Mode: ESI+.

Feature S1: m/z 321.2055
81.0711 (11) = C6H9+, 91.0536 (11) = C7H7+, 93.0690 (13) = C7H9+, 95.0870 (15) = C7H11+, 107.0850 (10) = C8H11+, 109.1023 (7) = C8H13+, 121.1000 (13) = C9H13+, 131.0848 (11) = C10H11+, 133.1008 (16) = C10H13+, 147.1162 (9) = C11H15+, 165.1311 (13), 193.0867 (7) = C11H13O3+, 217.0793 (11), 245.0703 (14), 259.1719 (14) = C17H23O2+ (C2H6O2 lost), 317.1652 (10), 319.1916 (13), 321.2056 (100) = C19H29O4+ (precursor)
Result: Ion C19H29O4+, likely [M+H]+ of C19H28O4; structure open. (p = 0.75). Eluted at 5.9 min.

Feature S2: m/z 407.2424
105.0701 (5) = C8H9+, 121.1003 (5) = C9H13+, 131.0840 (4) = C10H11+, 133.1021 (9) = C10H13+, 135.1171 (4) = C10H15+, 143.0851 (4) = C11H11+, 149.0970 (7) = C10H13O+, 175.1486 (4) = C13H19+, 201.1447 (6), 209.0783 (19) = C11H13O4+, 249.1485 (5) = C15H21O3+, 353.2009 (6), 369.1943 (5), 371.2606 (4), 389.2313 (4) = C23H33O5+ (H2O lost), 405.1809 (4), 405.2241 (31), 407.2434 (100) = C23H35O6+ (precursor)
Result: Tentative composition C23H35O6+. (p = 0.78). Eluted at 5.9 min.

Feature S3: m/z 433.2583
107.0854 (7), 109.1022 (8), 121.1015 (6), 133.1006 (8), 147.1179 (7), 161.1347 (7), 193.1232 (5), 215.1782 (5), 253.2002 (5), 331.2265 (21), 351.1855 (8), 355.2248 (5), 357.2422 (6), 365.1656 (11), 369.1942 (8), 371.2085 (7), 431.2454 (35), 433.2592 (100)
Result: Small ions: 109.1022 C8H13+. Eluted at 5.9 min.

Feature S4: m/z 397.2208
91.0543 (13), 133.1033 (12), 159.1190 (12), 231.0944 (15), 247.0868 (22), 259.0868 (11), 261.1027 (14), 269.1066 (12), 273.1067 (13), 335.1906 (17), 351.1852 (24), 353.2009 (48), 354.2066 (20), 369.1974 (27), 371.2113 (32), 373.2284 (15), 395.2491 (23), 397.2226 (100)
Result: No confident match or formula. Eluted at 5.9 min.

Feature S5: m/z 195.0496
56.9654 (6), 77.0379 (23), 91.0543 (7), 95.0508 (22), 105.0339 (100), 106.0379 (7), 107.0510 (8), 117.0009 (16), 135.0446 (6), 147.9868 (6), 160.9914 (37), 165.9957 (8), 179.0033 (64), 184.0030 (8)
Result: Losses from the precursor: C6H6 to 117.0009. Small ions: 95.0508 C6H7O+. Eluted at 5.9 min.

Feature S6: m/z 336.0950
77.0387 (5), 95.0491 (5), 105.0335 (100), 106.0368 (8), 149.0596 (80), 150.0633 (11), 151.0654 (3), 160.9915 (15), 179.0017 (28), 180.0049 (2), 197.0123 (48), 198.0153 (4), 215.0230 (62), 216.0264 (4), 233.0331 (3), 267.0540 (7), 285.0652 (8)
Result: Likely calcium adduct ion: CaC11H22NO8+. (p = 0.53). Eluted at 6.0 min.

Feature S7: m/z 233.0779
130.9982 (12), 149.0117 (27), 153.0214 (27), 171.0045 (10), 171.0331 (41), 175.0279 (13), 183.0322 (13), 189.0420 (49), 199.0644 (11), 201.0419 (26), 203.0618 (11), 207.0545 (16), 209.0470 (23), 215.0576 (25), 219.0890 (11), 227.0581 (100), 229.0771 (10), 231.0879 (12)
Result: Likely calcium adduct ion: CaC8H19NO2S+. This scan alone may not settle the call. (p = 0.66). Eluted at 6.1 min.

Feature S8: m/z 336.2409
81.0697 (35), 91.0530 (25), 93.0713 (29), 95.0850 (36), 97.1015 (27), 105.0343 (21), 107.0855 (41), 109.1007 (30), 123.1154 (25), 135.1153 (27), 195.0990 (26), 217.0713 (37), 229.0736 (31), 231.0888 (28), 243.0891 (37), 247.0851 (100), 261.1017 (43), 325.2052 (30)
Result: Likely calcium adduct ion: CaC15H38NO4+. (p = 0.54). Eluted at 6.2 min.

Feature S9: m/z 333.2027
81.0701 (21) = C6H9+, 93.0695 (25) = C7H9+, 95.0848 (32) = C7H11+, 105.0331 (54) = C7H5O+, 107.0856 (27) = C8H11+, 125.0945 (18) = C8H13O+, 135.1144 (20), 149.0593 (100) = C9H9O2+, 151.1127 (19) = C10H15O+, 217.0707 (29), 229.0724 (39), 231.0905 (21), 243.0901 (32), 247.0829 (71), 261.0992 (53), 293.2126 (28), 325.2044 (16), 333.2002 (39)
Result: Tentative composition C20H29O4+. This scan alone may not settle the call. (p = 0.66). Eluted at 6.2 min.

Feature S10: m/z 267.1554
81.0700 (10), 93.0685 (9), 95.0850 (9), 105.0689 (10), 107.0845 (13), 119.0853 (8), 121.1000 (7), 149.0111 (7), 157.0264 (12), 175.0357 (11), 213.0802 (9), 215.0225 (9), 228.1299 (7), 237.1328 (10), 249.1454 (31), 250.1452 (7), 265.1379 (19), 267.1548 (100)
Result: Tentative composition C13H24NaO4+. This scan alone may not settle the call. Eluted at 6.2 min.

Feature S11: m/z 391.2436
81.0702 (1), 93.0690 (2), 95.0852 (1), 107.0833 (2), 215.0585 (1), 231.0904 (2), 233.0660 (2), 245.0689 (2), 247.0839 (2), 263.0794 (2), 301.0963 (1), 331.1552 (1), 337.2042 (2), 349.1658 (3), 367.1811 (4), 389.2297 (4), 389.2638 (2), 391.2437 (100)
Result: Tentative composition C21H36NaO5+. This ion alone may not settle the call. Eluted at 6.2 min.

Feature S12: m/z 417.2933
97.1008 (10) = C7H13+, 106.0492 (53) = C3H8NO3+, 116.0330 (18) = C4H6NO3+, 121.1012 (9) = C9H13+, 133.0644 (16) = C9H9O+, 135.1149 (12), 145.0596 (100) = C5H9N2O3+, 146.0625 (8), 149.1313 (6) = C11H17+, 163.0702 (20) = C5H11N2O4+, 219.2102 (8) = C16H27+, 237.2200 (58) = C16H29O+, 238.2222 (10), 266.2454 (38) = C17H32NO+, 312.2535 (13) = C18H34NO3+, 399.2835 (6) = C21H39N2O5+ (H2O lost), 415.2411 (14), 415.3018 (23)
Result: Ion C21H41N2O6+, likely [M+H]+ of C21H40N2O6; structure open. (p = 0.87). Eluted at 6.3 min.
Chance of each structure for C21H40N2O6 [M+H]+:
- CCCCCCCCCCCCCC(O)CC(=O)NCC(=O)NC(CO)C(=O)O (in silico) 17%
- CC(C)CCCCCCCCCCC(O)CC(=O)NCC(=O)NC(CO)C(=O)O (in silico) 5%
- none of these 78%

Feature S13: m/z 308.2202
79.0531 (6) = C6H7+, 81.0685 (12) = C6H9+, 95.0847 (16) = C7H11+, 97.1002 (8) = C7H13+, 99.0810 (8) = C6H11O+, 107.0847 (9) = C8H11+, 109.1000 (12) = C8H13+, 121.1004 (7) = C9H13+, 122.0573 (7), 125.0966 (8) = C8H13O+, 138.1270 (8) = C9H16N+, 163.0730 (6), 164.1060 (84) = C10H14NO+, 192.1372 (100) = C12H18NO+, 193.1384 (11), 262.2144 (9) = C17H28NO+ (CH2O2 lost), 290.2075 (12), 293.2100 (68)
Result: Ion C18H30NO3+, likely [M+H]+ of C18H29NO3; structure open. This scan alone may not settle the call. (p = 0.80). Eluted at 6.3 min.
Chance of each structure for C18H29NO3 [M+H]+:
- CCCCCc1ccc(C(=O)CCCCCCCC(=O)O)[nH]1 (in silico) 12%
- none of these 88%

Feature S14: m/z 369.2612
79.0532 (15) = C6H7+, 81.0698 (17) = C6H9+, 93.0697 (25) = C7H9+, 95.0479 (23) = C6H7O+, 95.0841 (15) = C7H11+, 105.0686 (15) = C8H9+, 107.0859 (25) = C8H11+, 109.0994 (22) = C8H13+, 133.0989 (26), 135.1159 (18) = C10H15+, 147.1153 (27) = C11H15+, 151.1107 (100) = C10H15O+, 161.1317 (19) = C12H17+, 163.1101 (16) = C11H15O+, 165.1257 (22) = C11H17O+, 179.1409 (26) = C12H19O+, 249.2210 (15) = C17H29O+, 277.2148 (43) = C18H29O2+ (C3H8O3 lost)
Result: Probably MG 18:3;O, C21H36O5, as [M+H]+. (p = 0.72). Eluted at 6.3 min.

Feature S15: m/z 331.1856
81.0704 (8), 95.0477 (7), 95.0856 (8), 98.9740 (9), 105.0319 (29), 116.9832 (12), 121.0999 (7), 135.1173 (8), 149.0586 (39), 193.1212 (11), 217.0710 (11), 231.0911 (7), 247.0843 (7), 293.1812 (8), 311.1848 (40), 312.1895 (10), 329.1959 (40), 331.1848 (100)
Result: Tentative composition C18H28NaO4+. This scan alone may not settle the call. Eluted at 6.4 min.

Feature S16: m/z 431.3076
97.1005 (10) = C7H13+, 106.0482 (38) = C3H8NO3+, 109.1009 (8) = C8H13+, 116.0334 (18) = C4H6NO3+, 121.0998 (10) = C9H13+, 145.0594 (100) = C5H9N2O3+, 146.0632 (10), 163.0715 (23) = C5H11N2O4+, 233.2230 (13) = C12H29N2O2+, 251.2352 (15) = C17H31O+, 280.2604 (33) = C18H34NO+, 298.2718 (12) = C18H36NO2+, 326.2688 (11) = C19H36NO3+, 331.2198 (11) = C16H31N2O5+, 354.2004 (7), 395.2834 (9), 413.2968 (8) = C22H41N2O5+ (H2O lost), 429.2581 (10)
Result: Tentatively N-3-hydroxy-13-methyl-hexadecanoyl glycyl-serine, CC(C)CCCCCCCCCCCC(O)CC(=O)NCC(=O)NC(CO)C(=O)O or a related isomer (C22H42N2O6, [M+H]+). Class: Carboxylic acids and derivatives. This scan alone may not settle the call. (p = 0.58). Eluted at 6.5 min.
Chance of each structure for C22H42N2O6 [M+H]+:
- N-3-hydroxy-13-methyl-hexadecanoyl glycyl-serine, CC(C)CCCCCCCCCCCC(O)CC(=O)NCC(=O)NC(CO)C(=O)O 58%
- CCCCCCCCCCCCCCC(O)CC(=O)NCC(=O)NC(CO)C(=O)O (in silico) 4%
- none of these 38%

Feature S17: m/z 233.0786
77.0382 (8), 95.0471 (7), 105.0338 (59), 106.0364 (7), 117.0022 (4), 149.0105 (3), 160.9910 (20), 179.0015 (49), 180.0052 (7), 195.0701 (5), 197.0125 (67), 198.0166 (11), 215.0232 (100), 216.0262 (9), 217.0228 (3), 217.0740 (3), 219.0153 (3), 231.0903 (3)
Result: The ion is C11H14NaO4+. This ion alone may not settle the call. Much of the strong signal is not assigned to this ion. Eluted at 6.7 min.

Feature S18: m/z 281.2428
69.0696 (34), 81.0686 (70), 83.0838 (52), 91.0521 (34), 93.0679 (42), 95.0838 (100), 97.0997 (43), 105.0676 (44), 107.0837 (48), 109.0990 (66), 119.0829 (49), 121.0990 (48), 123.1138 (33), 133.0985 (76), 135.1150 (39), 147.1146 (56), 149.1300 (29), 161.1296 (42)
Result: Small ions: 97.0997 C7H13+, 83.0838 C6H11+, 69.0696 C5H9+. Eluted at 6.7 min.

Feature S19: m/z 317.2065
81.0320 (7), 95.0838 (13), 105.0323 (57), 107.0827 (7), 115.9775 (7), 128.9854 (10), 147.1164 (8) = C11H15+, 149.0589 (100), 150.0591 (8), 151.1080 (13) = C8H16NaO+, 189.0424 (10), 217.0756 (7), 243.0884 (16), 259.1186 (8), 259.1601 (9), 261.0987 (27), 277.2178 (8) = C18H29O2+ (HNaO lost), 317.2057 (77) = C18H30NaO3+ (precursor)
Result: Tentatively the lipid FA 18:3;O (C18H30O3, [M+Na]+). This ion alone may not settle the call. (p = 0.57). Eluted at 6.8 min.

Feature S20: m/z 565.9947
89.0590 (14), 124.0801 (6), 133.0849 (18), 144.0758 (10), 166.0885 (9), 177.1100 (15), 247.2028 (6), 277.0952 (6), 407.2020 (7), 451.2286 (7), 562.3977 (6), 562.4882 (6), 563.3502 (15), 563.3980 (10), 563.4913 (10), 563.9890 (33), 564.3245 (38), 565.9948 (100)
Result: Small ions: 89.0590 C4H9O2+. Possible markers: 89.0590 (polyethylene glycol unit). Eluted at 6.9 min.

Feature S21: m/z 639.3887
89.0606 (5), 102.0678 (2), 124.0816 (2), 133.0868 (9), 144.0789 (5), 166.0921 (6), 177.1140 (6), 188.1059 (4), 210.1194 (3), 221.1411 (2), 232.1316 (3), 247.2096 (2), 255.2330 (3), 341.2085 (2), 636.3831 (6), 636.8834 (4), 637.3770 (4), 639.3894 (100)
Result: Small ions: 89.0606 C4H9O2+. Possible markers: 89.0606 (polyethylene glycol unit). Eluted at 6.9 min.

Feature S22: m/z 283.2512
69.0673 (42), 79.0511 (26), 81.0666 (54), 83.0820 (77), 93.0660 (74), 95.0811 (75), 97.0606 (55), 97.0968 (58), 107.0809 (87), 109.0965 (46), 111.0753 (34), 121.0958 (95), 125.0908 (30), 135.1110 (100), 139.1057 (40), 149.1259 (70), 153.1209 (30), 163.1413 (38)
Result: Unknown. Eluted at 7.1 min.

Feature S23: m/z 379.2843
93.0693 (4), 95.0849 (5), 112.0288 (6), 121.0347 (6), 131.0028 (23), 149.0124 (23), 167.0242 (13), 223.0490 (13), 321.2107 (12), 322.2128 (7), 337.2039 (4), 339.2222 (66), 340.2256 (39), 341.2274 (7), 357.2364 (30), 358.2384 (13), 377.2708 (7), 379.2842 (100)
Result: The ion is C21H40NaO4+. This ion alone may not settle the call. Much of the strong signal is not assigned to this ion. Eluted at 8.0 min.

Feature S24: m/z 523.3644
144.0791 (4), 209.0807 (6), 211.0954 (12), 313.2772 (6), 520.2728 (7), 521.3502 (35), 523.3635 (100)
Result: Tentative composition C28H52NaO7+. Eluted at 8.6 min.

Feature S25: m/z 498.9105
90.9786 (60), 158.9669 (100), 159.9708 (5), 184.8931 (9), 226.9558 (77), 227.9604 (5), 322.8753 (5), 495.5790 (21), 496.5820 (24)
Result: Likely inorganic or metal-containing ion. (p = 0.80). Eluted at 9.9 min.

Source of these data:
Organism or sample type: Homo sapiens
Mass spectrometer: impact
Method: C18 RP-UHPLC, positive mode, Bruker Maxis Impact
Material: Urine
Project: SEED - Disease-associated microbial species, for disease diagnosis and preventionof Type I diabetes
Tags: SEED Grants, GNPS, Metabolomics, Type 1 Diabetes
